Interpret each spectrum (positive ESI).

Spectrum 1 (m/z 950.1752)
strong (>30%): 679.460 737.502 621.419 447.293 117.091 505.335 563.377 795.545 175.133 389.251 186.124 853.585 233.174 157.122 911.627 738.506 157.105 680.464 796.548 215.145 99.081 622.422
Low-mass fragments fit 117.091 C6H13O2+, 99.081 C6H11O+. Formula: undetermined. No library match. It comes off at 11.3 min.

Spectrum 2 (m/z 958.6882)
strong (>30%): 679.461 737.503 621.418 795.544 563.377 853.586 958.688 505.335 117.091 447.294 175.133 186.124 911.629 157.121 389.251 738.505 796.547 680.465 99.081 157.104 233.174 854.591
Low-mass fragments fit 117.091 C6H13O2+, 99.081 C6H11O+. Formula: undetermined. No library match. It comes off at 11.3 min.

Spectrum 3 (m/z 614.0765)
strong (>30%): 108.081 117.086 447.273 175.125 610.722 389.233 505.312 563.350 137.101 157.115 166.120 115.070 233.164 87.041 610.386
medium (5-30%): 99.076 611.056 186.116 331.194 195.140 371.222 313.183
Low-mass fragments fit 108.081 C7H10N+. Formula: undetermined. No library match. It comes off at 11.0 min.

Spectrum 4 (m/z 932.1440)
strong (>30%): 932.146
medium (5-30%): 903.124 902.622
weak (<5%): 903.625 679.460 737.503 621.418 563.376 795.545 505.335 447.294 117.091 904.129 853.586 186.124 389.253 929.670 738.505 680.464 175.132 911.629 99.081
Low-mass fragments fit 117.091 C6H13O2+, 99.081 C6H11O+. Formula: undetermined. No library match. It comes off at 11.0 min.

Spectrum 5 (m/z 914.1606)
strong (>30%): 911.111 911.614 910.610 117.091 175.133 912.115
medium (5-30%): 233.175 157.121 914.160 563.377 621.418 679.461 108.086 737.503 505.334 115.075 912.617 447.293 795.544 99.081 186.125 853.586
Low-mass fragments fit 99.081 C6H11O+. Formula: undetermined. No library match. It comes off at 11.0 min.

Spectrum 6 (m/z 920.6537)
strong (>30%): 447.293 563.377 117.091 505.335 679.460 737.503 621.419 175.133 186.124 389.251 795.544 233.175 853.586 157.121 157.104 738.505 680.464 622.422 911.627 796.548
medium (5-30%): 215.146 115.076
Low-mass fragments fit 117.091 C6H13O2+, 115.076 C6H11O2+. Formula: undetermined. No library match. It comes off at 11.0 min.

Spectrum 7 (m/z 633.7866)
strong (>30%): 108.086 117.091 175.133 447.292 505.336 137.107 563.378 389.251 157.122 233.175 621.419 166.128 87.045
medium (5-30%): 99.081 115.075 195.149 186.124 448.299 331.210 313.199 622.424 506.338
Low-mass fragments fit 157.122 C9H17O2+, 137.107 C8H13N2+, 117.091 C6H13O2+, 115.075 C6H11O2+, 99.081 C6H11O+, 87.045 C4H7O2+. Formula: undetermined. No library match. It comes off at 11.3 min.

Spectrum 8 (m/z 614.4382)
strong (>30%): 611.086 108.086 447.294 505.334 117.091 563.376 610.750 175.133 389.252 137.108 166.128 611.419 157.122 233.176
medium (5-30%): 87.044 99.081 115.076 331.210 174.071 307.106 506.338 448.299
Low-mass fragments fit 137.108 C8H13N2+, 117.091 C6H13O2+, 115.076 C6H11O2+, 99.081 C6H11O+, 87.044 C4H7O2+. Formula: undetermined. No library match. It comes off at 11.0 min.

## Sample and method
Source given for the study: food fermentation metagenome
Instrument: maXis
Preparation in this study: Standard ethanol extraction; C18 reversed-phase UHPLC, Bruker maXis Impact QTOF, positive polarity LC-MS/MS.
Sample metadata: material: Belgian Abbey Yeast; extract: ethanol; food category: Yeast; method: C18 RP-UHPLC, positive polarity, maXis Impact
Study: GFOP - Food - Plate18 fermentedLQ
